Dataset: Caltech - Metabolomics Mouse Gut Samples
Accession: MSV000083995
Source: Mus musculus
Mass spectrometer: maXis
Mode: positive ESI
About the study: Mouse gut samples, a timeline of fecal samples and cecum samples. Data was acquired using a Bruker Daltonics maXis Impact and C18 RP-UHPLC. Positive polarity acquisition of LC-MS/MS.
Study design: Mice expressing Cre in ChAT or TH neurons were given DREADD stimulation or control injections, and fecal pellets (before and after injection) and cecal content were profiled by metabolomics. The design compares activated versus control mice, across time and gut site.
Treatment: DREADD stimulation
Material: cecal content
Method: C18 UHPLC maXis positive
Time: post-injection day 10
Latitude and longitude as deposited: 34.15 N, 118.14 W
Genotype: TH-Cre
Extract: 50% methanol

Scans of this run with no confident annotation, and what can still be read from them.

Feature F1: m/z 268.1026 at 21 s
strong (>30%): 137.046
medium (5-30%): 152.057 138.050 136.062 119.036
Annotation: Tentatively Adenosine, Nc1ncnc2c1ncn2C1OC(CO)C(O)C1O (C10H13N5O4, [M+H]+). Class: Purine nucleosides.
Assigned peaks: 119.036 = C5H3N4+ | 136.062 = C5H6N5+ | 137.046 = C5H5N4O+ | 152.057 = C5H6N5O+
Structure candidates for C10H13N5O4 [M+H]+, most likely first: Adenosine, Nc1ncnc2c1ncn2C1OC(CO)C(O)C1O 63% | 2'-Deoxyguanosine, N=c1nc(O)c2ncn(C3CC(O)C(CO)O3)c2[nH]1 3% | other 34%

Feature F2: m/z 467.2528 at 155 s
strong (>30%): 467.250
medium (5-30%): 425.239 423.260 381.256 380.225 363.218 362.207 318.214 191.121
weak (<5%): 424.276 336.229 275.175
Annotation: C22H35N4O7+; most likely C22H34N4O7 as [M+H]+. No structure assigned. A better scan would help confirm this.
Assigned peaks: 275.175 = C16H23N2O2+ | 336.229 = C18H30N3O3+ | 362.207 = C19H28N3O4+ | 423.260 = C21H35N4O5+ (CO2 lost) | 425.239 = C20H33N4O6+ (C2H2O lost) | 467.250 = C22H35N4O7+ precursor
Structure candidates for C22H34N4O7 [M+H]+, most likely first: CC(=O)NC(CCCCN=c1ccn(CCCCC(NC(C)=O)C(=O)O)c(C)c1O)C(=O)O 10% | other 90%

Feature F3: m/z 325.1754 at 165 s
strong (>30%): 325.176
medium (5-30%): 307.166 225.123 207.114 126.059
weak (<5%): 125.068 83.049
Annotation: C16H25N2O5+; most likely C16H24N2O5 as [M+H]+. No structure assigned. A better scan would help confirm this.
Assigned peaks: 83.049 = C5H7O+ | 207.114 = C11H15N2O2+ | 225.123 = C11H17N2O3+ | 307.166 = C16H23N2O4+ (H2O lost) | 325.176 = C16H25N2O5+ precursor
Structure candidates for C16H24N2O5 [M+H]+, most likely first: Z-DAP(BOC)-OL, CC(C)(C)OC(=O)NCC(CO)NC(=O)OCc1ccccc1 9% | CC(C)(C)OC(=O)NC(CO)CNC(=O)OCc1ccccc1 6% | other 85%

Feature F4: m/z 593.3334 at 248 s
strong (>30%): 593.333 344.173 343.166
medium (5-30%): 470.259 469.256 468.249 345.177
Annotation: C33H45N4O6+; most likely C33H44N4O6 as [M+H]+. No structure assigned. Class: Tetrapyrroles and derivatives.
Assigned peaks: 343.166 = C19H23N2O4+ | 468.249 = C26H34N3O5+ | 469.256 = C28H37O6+ | 593.333 = C33H45N4O6+ precursor
Structure candidates for C33H44N4O6 [M+H]+, most likely first: CCC1=C(C)C(Cc2[nH]c(C=C3N=C(CC4NC(=O)C(C)C4CC)C(C)=C3CCC(=O)O)c(CCC(=O)O)c2C)NC1=O (in silico) 16% | other 84%

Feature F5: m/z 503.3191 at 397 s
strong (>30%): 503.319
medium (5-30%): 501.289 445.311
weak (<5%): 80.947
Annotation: C24H48NaO9+; most likely C24H48O9 as [M+Na]+. No structure assigned. A better scan would help confirm this.
Assigned peaks: 445.311 = C22H46NaO7+ (C2H2O2 lost) | 503.319 = C24H48NaO9+ precursor
Structure candidates for C24H48O9 [M+Na]+, most likely first: CCCCCCCCCCOCCOCCOCCOCCOCCOCCOCC(=O)O 33% | other 67%

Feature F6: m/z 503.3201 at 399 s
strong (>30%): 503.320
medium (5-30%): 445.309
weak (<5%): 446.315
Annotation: Tentative composition C24H48NaO9+. A better scan would help confirm this.

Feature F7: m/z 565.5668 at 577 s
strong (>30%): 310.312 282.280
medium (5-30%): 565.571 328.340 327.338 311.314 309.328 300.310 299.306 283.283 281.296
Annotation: [M+H]+ of C36H72N2O2; probably N-[2-(hexadecanoylamino)ethyl]octadecanamide, CCCCCCCCCCCCCCCCCC(=O)NCCNC(=O)CCCCCCCCCCCCCCC or a near isomer. Class: Fatty Acyls.
Assigned peaks: 281.296 = C18H37N2+ | 282.280 = C18H36NO+ | 299.306 = C18H39N2O+ | 309.328 = C20H41N2+ | 310.312 = C20H40NO+ | 327.338 = C20H43N2O+ | 565.571 = C36H73N2O2+ precursor
Structure candidates for C36H72N2O2 [M+H]+, most likely first: N-[2-(hexadecanoylamino)ethyl]octadecanamide, CCCCCCCCCCCCCCCCCC(=O)NCCNC(=O)CCCCCCCCCCCCCCC 73% | other 27%

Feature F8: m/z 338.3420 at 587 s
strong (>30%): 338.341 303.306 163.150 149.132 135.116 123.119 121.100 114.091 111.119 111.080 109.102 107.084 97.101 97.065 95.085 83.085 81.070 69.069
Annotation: Composition C22H44NO+; not identified further. Class: Fatty Acyls.
Assigned peaks: 69.069 = C5H9+ | 81.070 = C6H9+ | 83.085 = C6H11+ | 95.085 = C7H11+ | 97.065 = C6H9O+ | 97.101 = C7H13+ | 107.084 = C8H11+ | 109.102 = C8H13+ | 111.080 = C7H11O+ | 114.091 = C6H12NO+ | 121.100 = C9H13+ | 149.132 = C11H17+ | 303.306 = C22H39+ (H2O + NH3 lost) | 338.341 = C22H44NO+ precursor

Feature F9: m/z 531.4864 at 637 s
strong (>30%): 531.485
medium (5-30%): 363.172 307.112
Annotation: Composition C32H64N2NaO2+; not identified further. This ion alone may not settle the call.

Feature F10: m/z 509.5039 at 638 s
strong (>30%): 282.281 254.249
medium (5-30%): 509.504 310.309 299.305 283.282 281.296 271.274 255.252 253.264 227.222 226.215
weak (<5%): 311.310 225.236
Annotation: Tentatively N-[2-(tetradecanoylamino)ethyl]hexadecanamide, CCCCCCCCCCCCCCCC(=O)NCCNC(=O)CCCCCCCCCCCCC or a related isomer (C32H64N2O2, [M+H]+). Class: Fatty Acyls.
Assigned peaks: 226.215 = C14H28NO+ | 253.264 = C16H33N2+ | 254.249 = C16H32NO+ | 271.274 = C16H35N2O+ | 281.296 = C18H37N2+ | 282.281 = C18H36NO+ | 299.305 = C18H39N2O+ | 310.309 = C20H40NO+ | 509.504 = C32H65N2O2+ precursor
Structure candidates for C32H64N2O2 [M+H]+, most likely first: N-[2-(tetradecanoylamino)ethyl]hexadecanamide, CCCCCCCCCCCCCCCC(=O)NCCNC(=O)CCCCCCCCCCCCC 50% | other 50%

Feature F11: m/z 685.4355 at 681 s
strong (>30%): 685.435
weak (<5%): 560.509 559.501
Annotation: Composition C42H63NaO4P+; not identified further. This ion alone may not settle the call.

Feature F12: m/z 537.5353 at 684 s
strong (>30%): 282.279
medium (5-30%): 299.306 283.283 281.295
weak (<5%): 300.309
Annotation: Tentatively N-[2-(hexadecanoylamino)ethyl]hexadecanamide, CCCCCCCCCCCCCCCC(=O)NCCNC(=O)CCCCCCCCCCCCCCC or a related isomer (C34H68N2O2, [M+H]+). Class: Fatty Acyls.
Assigned peaks: 281.295 = C18H37N2+ | 282.279 = C18H36NO+ | 299.306 = C18H39N2O+
Structure candidates for C34H68N2O2 [M+H]+, most likely first: N-[2-(hexadecanoylamino)ethyl]hexadecanamide, CCCCCCCCCCCCCCCC(=O)NCCNC(=O)CCCCCCCCCCCCCCC 68% | other 32%

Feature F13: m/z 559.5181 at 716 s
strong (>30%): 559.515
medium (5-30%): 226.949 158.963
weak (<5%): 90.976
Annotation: Likely inorganic or metal-containing ion. A better scan would help confirm this.

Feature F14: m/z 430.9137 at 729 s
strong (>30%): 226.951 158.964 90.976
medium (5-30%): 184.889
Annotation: Likely inorganic or metal-containing ion.
